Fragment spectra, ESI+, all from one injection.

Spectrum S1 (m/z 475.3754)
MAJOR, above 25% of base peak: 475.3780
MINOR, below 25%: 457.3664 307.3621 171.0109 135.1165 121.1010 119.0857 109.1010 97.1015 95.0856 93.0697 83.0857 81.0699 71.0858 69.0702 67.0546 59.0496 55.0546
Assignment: Mass differences fit H2O to 457.3664. Low-mass fragments fit 135.1165 C10H15+, 121.1010 C9H13+, 119.0857 C9H11+, 109.1010 C8H13+, 97.1015 C7H13+, 95.0856 C7H11+, 93.0697 C7H9+, 83.0857 C6H11+, 81.0699 C6H9+, 71.0858 C5H11+, 69.0702 C5H9+, 67.0546 C5H7+, 59.0496 C3H7O+, 55.0546 C4H7+. Formula candidates: C28H52NaO4+ (score 0.18, explains 84%). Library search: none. Observed at 8.9 min.

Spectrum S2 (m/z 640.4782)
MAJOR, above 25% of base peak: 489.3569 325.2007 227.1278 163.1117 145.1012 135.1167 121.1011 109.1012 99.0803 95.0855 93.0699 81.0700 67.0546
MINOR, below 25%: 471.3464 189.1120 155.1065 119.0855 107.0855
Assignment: Tentative composition C36H66NO8+. (p = 0.69). Observed at 8.9 min.
Peak formulas, by exact mass: 325.2007: C18H29O5+; 227.1278: C12H19O4+; 189.1120: C9H17O4+; 163.1117: C11H15O+; 155.1065: C9H15O2+; 145.1012: C11H13+; 135.1167: C10H15+; 121.1011: C9H13+; 119.0855: C9H11+; 109.1012: C8H13+; 107.0855: C8H11+; 99.0803: C6H11O+; 95.0855: C7H11+; 93.0699: C7H9+; 81.0700: C6H9+; 67.0546: C5H7+

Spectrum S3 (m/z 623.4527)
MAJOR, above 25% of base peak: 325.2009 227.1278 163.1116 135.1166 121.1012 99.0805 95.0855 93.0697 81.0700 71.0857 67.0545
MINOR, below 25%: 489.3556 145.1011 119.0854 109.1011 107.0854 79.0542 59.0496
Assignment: Tentative composition C36H63O8+. (p = 0.65). Observed at 8.9 min.
Peak formulas, by exact mass: 489.3556: C30H49O5+; 325.2009: C18H29O5+; 227.1278: C12H19O4+; 163.1116: C11H15O+; 145.1011: C11H13+; 135.1166: C10H15+; 121.1012: C9H13+; 119.0854: C9H11+; 109.1011: C8H13+; 107.0854: C8H11+; 99.0805: C6H11O+; 95.0855: C7H11+; 93.0697: C7H9+; 81.0700: C6H9+; 79.0542: C6H7+; 71.0857: C5H11+; 67.0545: C5H7+; 59.0496: C3H7O+

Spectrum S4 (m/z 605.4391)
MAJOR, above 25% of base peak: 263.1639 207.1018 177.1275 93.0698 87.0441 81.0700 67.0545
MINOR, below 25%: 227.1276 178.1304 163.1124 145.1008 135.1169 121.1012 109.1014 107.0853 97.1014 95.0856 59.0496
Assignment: Low-mass fragments fit 145.1008 C11H13+, 135.1169 C10H15+, 121.1012 C9H13+, 109.1014 C8H13+, 107.0853 C8H11+, 97.1014 C7H13+, 95.0856 C7H11+, 93.0698 C7H9+, 87.0441 C4H7O2+, 81.0700 C6H9+, 67.0545 C5H7+, 59.0496 C3H7O+. Formula: undetermined. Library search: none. Observed at 8.9 min.

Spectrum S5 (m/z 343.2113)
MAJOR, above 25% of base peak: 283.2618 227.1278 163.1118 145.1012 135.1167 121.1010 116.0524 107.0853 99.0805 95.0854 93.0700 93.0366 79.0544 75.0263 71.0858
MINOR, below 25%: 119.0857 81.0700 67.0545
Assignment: Tentative composition C18H31O6+. (p = 0.69). Observed at 8.9 min.
Peak formulas, by exact mass: 227.1278: C12H19O4+; 163.1118: C11H15O+; 145.1012: C11H13+; 135.1167: C10H15+; 121.1010: C9H13+; 119.0857: C9H11+; 107.0853: C8H11+; 99.0805: C6H11O+; 95.0854: C7H11+; 93.0700: C7H9+; 81.0700: C6H9+; 79.0544: C6H7+; 71.0858: C5H11+; 67.0545: C5H7+

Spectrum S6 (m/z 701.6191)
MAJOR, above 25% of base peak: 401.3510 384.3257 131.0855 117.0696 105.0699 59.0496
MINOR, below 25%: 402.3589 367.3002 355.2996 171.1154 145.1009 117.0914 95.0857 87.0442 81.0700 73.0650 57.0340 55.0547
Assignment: Tentative composition C44H81N2O4+. (p = 0.64). Observed at 8.9 min.
Ranked candidates for C44H80N2O4 [M+H]+: CCCCCCC(O)CCCCCCCCCCC(=O)NCc1cccc(CNC(=O)CCCCCCCCCCC(O)CCCCCC)c1, p=32%; CCCCCCC(O)CCCCCCCCCCC(=O)NCc1ccc(CNC(=O)CCCCCCCCCCC(O)CCCCCC)cc1, p=8%; CCC(O)CCCCCCCCCCCCCCC(=O)NCc1cccc(CNC(=O)CCCCCCCCCCCCCCC(O)CC)c1, p=3%; CCCC(O)CCCCCCCCCCCCCC(=O)NCc1cccc(CNC(=O)CCCCCCCCCCCCCC(O)CCC)c1, p=3%; none of these, p=54%
Peak formulas, by exact mass: 402.3589: C23H48NO4+; 401.3510: C26H45N2O+; 384.3257: C26H42NO+; 367.3002: C26H39O+; 355.2996: C25H39O+; 145.1009: C11H13+; 131.0855: C10H11+; 117.0914: C6H13O2+; 117.0696: C9H9+; 105.0699: C8H9+; 95.0857: C7H11+; 87.0442: C4H7O2+; 81.0700: C6H9+; 73.0650: C4H9O+; 59.0496: C3H7O+; 57.0340: C3H5O+; 55.0547: C4H7+

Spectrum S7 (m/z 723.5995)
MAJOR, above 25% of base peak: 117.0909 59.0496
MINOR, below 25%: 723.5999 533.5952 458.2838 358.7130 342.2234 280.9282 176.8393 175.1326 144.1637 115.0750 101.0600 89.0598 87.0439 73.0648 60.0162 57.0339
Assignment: Low-mass fragments fit 117.0909 C6H13O2+, 115.0750 C6H11O2+, 101.0600 C5H9O2+, 89.0598 C4H9O2+, 87.0439 C4H7O2+, 73.0648 C4H9O+, 59.0496 C3H7O+, 57.0339 C3H5O+. Formula candidates: C40H83O10+ (score 0.12, explains 65%); C39H84N2O7P+ (score 0.10, explains 65%). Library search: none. Observed at 8.9 min.

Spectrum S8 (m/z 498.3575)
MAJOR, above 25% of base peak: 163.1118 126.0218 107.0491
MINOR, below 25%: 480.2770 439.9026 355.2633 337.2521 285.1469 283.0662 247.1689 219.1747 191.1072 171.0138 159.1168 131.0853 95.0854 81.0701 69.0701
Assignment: Ion formula C31H48NO4+; adduct and structure open. A better scan would help confirm this. Much of the strong signal is not assigned to this ion. Observed at 8.9 min.

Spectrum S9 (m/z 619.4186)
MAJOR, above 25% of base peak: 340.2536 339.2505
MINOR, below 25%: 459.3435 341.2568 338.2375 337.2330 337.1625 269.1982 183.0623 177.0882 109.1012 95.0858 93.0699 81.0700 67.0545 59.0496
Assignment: Tentative composition C34H60NaO8+. This ion alone may not settle the call. (p = 0.84). Observed at 8.9 min.
Peak formulas, by exact mass: 459.3435: C27H48NaO4+; 339.2505: C18H36NaO4+; 337.1625: C16H26NaO6+; 183.0623: C7H12NaO4+; 109.1012: C8H13+; 95.0858: C7H11+; 59.0496: C3H7O+

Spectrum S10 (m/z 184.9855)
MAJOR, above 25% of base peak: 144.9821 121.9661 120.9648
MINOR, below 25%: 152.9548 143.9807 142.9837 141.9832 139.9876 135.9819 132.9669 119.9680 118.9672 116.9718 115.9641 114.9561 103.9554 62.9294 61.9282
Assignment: Likely inorganic or metal-containing ion. (p = 0.80). Observed at 8.9 min.

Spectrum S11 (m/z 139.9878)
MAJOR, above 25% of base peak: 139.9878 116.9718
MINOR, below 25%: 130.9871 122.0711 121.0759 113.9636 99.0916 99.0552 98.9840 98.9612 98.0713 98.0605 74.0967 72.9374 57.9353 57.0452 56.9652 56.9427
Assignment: Likely nickel adduct ion: NiC4H6N2+. (p = 0.60). Observed at 8.9 min.

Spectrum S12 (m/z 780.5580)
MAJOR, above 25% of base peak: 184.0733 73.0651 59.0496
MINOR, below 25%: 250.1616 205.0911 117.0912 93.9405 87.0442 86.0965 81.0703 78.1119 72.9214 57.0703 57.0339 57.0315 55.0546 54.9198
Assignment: Low-mass fragments fit 117.0912 C6H13O2+, 87.0442 C4H7O2+, 86.0965 C5H12N+, 73.0651 C4H9O+, 59.0496 C3H7O+, 57.0703 C4H9+, 57.0339 C3H5O+, 55.0546 C4H7+. Formula: undetermined. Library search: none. Observed at 9.0 min.

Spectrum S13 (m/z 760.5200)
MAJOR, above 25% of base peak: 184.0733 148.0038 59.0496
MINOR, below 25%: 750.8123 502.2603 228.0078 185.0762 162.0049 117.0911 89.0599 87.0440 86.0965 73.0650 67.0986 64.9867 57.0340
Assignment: Low-mass fragments fit 117.0911 C6H13O2+, 89.0599 C4H9O2+, 87.0440 C4H7O2+, 86.0965 C5H12N+, 59.0496 C3H7O+, 57.0340 C3H5O+. Formula: undetermined. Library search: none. Observed at 9.0 min.

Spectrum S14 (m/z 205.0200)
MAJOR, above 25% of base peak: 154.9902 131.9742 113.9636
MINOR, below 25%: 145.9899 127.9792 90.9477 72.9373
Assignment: Likely inorganic or metal-containing ion. (p = 0.80). Observed at 9.0 min.

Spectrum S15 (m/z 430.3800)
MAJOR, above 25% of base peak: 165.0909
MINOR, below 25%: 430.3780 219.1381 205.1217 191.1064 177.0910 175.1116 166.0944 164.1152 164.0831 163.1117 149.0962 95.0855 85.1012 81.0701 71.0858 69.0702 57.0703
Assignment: Low-mass fragments fit 163.1117 C11H15O+, 149.0962 C10H13O+, 95.0855 C7H11+, 85.1012 C6H13+, 81.0701 C6H9+, 71.0858 C5H11+, 57.0703 C4H9+. Formula: undetermined. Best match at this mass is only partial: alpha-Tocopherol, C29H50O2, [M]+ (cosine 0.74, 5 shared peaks). Observed at 9.0 min.

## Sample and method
Source: Mus musculus
MS platform: Q Exactive
Method: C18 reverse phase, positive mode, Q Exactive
Health: healthy
Treatment: control (no sleep deprivation)
Extract: methanol-water (4:1)
Strain: C57BL/6N
Material: serum
Dataset: ONR Primary - plasma
